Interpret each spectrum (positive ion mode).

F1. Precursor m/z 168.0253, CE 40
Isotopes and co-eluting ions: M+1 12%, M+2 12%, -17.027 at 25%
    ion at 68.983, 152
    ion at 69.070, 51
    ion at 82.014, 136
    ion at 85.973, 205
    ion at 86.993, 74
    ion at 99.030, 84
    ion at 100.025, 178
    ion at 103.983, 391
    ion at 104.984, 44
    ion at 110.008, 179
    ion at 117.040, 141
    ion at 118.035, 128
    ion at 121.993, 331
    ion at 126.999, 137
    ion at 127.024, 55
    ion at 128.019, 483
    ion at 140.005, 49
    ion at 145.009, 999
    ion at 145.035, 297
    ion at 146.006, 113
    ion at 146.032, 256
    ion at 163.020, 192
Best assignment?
Probably not a sample metabolite as such: magnesium adduct ion, MgC4H6N3O3+. Observed at 356 s.

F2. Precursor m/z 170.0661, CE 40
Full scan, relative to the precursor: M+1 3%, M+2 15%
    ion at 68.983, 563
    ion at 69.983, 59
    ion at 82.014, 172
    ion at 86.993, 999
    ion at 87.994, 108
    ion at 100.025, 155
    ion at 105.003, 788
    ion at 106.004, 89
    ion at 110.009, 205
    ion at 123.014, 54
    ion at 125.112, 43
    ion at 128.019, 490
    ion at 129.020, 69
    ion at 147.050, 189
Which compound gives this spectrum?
Probably not a sample metabolite as such: magnesium adduct ion, MgC6H12NO3+. Observed at 357 s.

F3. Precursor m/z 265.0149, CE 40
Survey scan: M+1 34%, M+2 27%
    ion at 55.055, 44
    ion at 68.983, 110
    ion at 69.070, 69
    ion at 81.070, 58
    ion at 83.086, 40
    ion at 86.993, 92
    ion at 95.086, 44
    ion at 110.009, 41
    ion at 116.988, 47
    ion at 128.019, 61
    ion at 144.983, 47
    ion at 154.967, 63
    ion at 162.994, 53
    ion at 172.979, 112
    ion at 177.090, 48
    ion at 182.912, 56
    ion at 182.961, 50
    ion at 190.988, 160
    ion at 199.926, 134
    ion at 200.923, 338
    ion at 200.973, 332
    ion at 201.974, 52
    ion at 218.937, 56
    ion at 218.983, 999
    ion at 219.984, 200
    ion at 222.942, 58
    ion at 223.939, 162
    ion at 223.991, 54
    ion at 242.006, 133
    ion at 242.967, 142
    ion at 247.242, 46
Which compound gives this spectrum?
Likely inorganic or metal-containing ion. Observed at 356 s.

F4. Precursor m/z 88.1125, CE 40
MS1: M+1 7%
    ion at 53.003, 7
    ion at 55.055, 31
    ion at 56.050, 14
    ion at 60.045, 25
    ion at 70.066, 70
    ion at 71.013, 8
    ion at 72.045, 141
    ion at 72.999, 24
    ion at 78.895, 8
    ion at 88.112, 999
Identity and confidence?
No formula scored well. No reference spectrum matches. Observed at 356 s.

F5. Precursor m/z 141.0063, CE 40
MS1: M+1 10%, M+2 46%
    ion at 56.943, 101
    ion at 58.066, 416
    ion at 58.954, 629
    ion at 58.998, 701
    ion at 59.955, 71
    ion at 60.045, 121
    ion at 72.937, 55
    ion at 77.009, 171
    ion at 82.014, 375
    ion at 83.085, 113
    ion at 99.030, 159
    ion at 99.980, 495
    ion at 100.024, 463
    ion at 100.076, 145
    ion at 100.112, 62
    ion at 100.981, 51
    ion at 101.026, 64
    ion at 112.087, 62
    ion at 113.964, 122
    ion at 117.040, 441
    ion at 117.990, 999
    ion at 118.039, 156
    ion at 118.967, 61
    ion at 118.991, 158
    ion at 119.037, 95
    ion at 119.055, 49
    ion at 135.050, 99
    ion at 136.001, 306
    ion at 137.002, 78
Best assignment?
Probably not a sample metabolite as such: magnesium adduct ion, MgC4H6N2Cl+. Observed at 356 s.

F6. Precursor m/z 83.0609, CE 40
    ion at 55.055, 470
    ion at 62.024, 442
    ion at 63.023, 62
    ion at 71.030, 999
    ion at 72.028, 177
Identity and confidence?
Fragments with one fitting formula: 55.055 C4H7+. No formula scored well. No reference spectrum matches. The spectrum may be mixed. Observed at 356 s.

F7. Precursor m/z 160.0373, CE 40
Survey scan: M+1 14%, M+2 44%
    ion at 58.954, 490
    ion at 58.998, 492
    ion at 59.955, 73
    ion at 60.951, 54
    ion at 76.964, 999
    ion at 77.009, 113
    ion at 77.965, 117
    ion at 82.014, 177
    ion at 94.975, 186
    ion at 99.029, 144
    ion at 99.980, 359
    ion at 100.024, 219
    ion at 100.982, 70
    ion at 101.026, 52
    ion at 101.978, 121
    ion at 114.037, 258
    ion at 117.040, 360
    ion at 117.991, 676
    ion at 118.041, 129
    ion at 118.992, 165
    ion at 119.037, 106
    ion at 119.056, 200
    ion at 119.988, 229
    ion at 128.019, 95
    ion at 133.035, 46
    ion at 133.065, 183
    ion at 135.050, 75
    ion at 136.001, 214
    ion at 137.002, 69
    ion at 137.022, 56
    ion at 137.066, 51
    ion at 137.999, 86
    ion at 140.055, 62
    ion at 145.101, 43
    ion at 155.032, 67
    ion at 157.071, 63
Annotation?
Probably not a sample metabolite as such: magnesium adduct ion, MgC5H11NOCl+. Observed at 357 s.

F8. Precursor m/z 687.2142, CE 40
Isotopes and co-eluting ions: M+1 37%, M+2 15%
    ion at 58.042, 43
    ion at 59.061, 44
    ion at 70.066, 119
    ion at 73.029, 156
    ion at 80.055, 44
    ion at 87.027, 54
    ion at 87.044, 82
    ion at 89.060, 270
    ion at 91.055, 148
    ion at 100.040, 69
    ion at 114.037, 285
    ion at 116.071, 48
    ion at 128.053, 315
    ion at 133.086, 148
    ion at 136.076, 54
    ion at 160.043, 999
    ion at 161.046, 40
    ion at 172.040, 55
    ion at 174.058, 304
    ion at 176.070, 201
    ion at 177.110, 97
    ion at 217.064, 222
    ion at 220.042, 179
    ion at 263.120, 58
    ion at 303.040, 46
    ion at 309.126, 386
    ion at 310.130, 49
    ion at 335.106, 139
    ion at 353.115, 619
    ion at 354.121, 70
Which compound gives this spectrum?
Tentatively CC1(C)SC(C(NC(=O)Cc2ccccc2)C(=O)N2C(C(NC(=O)Cc3ccccc3)C(=O)O)SC(C)(C)C2C(=O)O)NC1C(=O)O or a related isomer (C32H38N4O9S2, [M+H]+). Observed at 356 s.
Annotated peaks: 59.061 = C2H7N2+; 70.066 = C4H8N+; 73.029 = C3H5O2+; 87.027 = C4H7S+; 87.044 = C4H7O2+; 91.055 = C7H7+; 100.040 = C4H6NO2+; 114.037 = C5H8NS+; 116.071 = C5H10NO2+; 128.053 = C6H10NS+; 136.076 = C8H10NO+; 160.043 = C6H10NO2S+; 172.040 = C10H6NO2+; 174.058 = C7H12NO2S+; 176.070 = C10H10NO2+; 353.115 = C20H21N2S2+
Possible structures for C32H38N4O9S2 [M+H]+ (probability): CC1(C)SC(C(NC(=O)Cc2ccccc2)C(=O)N2C(C(NC(=O)Cc3ccccc3)C(=O)O)SC(C)(C)C2C(=O)O)NC1C(=O)O 65%; not listed 35%

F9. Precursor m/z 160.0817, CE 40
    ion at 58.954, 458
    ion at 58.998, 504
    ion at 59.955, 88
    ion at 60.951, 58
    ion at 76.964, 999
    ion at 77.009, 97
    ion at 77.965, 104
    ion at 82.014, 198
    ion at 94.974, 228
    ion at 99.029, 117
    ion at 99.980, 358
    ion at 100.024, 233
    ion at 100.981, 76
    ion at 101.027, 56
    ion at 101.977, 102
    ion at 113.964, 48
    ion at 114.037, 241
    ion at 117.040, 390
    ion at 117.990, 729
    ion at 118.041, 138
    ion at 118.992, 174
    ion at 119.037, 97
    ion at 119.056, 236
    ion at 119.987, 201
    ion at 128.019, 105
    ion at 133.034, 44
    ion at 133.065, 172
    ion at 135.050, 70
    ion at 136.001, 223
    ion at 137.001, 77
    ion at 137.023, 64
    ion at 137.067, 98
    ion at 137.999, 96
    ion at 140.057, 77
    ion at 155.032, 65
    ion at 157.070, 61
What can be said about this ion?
Probably not a sample metabolite as such: magnesium adduct ion, MgC5H14NO3+. The spectrum may be mixed. Observed at 357 s.

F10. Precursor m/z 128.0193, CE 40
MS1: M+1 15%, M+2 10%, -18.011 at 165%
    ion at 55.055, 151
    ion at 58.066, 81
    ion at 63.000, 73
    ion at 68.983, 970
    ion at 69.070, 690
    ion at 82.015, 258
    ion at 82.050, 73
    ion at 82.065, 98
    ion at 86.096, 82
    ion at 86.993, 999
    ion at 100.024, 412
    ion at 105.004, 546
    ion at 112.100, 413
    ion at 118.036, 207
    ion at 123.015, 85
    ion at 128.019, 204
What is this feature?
Probably not a sample metabolite as such: magnesium adduct ion, MgC3H6NO3+. Observed at 356 s.

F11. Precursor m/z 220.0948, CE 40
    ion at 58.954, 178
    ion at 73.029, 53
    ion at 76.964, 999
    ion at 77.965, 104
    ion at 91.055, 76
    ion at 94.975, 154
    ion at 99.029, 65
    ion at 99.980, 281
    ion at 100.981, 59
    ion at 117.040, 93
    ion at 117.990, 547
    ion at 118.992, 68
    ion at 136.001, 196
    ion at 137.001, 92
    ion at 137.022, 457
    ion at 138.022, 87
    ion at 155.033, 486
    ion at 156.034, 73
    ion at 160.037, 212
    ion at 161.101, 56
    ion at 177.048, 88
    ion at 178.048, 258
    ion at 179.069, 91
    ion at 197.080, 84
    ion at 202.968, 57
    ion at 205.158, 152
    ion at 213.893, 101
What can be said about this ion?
Losses from the precursor: C3H6 to 178.048. Fragments with one fitting formula: 73.029 C3H5O2+. No formula scored well. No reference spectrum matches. Observed at 356 s.

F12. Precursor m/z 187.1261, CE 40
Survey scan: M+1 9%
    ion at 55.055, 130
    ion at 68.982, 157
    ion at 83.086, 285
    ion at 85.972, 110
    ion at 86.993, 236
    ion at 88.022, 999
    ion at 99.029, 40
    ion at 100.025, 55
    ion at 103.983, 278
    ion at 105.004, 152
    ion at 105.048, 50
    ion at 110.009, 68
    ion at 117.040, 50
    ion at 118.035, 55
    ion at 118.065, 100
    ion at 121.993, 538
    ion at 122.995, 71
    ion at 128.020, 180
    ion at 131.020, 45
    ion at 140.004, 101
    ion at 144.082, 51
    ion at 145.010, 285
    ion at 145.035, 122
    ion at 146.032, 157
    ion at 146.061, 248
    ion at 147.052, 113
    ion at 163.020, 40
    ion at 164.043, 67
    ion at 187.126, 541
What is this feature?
Tentative composition C9H19N2S+. This spectrum alone may not be enough to confirm it. Some main peaks are unassigned, so the spectrum may be mixed. Observed at 357 s.

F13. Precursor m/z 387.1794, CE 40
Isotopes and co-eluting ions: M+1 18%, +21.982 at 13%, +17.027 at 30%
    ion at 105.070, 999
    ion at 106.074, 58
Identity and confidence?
Tentatively Cc1ccc(C2OC3COC(c4ccc(C)cc4)OC3C(C(O)CO)O2)cc1 (C22H26O6, [M+H]+). Observed at 356 s.
Annotated peaks: 105.070 = C8H9+
Possible structures for C22H26O6 [M+H]+ (probability): Cc1ccc(C2OC3COC(c4ccc(C)cc4)OC3C(C(O)CO)O2)cc1 59%; not listed 41%

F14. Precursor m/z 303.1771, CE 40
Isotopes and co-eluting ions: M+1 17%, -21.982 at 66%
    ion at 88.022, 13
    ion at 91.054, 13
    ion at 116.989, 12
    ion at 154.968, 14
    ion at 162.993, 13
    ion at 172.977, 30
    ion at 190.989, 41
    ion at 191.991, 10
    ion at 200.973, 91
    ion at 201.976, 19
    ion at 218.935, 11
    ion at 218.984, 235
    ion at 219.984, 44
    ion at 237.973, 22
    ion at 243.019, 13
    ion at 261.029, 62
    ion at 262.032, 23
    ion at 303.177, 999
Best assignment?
Tentative composition C13H28NaO6+. Another ion of the same compound would help confirm this. Observed at 356 s.

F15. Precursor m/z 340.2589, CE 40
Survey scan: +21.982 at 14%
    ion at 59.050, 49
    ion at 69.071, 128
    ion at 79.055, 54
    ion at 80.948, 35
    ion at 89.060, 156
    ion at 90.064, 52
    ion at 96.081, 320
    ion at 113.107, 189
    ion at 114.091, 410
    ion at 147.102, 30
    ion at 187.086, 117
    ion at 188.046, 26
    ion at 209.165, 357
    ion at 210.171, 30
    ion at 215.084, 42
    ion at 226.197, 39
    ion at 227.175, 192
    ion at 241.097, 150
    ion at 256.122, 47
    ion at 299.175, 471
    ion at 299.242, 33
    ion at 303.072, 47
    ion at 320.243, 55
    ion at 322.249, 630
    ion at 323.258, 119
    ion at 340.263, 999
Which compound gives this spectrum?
Losses from the precursor: H2O to 322.249. Fragments with one fitting formula: 114.091 C6H12NO+, 113.107 C6H13N2+, 96.081 C6H10N+, 89.060 C4H9O2+, 79.055 C6H7+. No formula scored well. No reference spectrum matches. Observed at 356 s.

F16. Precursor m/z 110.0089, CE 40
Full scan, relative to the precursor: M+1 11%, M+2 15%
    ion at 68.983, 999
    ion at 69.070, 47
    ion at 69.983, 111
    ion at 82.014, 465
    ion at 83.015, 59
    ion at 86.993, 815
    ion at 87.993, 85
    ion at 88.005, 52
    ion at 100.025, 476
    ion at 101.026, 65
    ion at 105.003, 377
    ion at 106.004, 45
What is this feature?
Probably not a sample metabolite as such: magnesium adduct ion, MgC3H4NO2+. Observed at 356 s.

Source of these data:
Organism or sample type: Homo sapiens
Mass spectrometer: Thermo Q Exactive HF-X Orbitrap
Material: gastric cancer cells
Genotype: non-targeting control shRNA
Strain: SNU-668 Erastin-resistant
Method: positive ion mode
This injection: sample source: NC5; chromatography: Reversed phase; ACQUITY UPLC HSS T3 (100 x 2.1 mm, 1.8 µm)
Data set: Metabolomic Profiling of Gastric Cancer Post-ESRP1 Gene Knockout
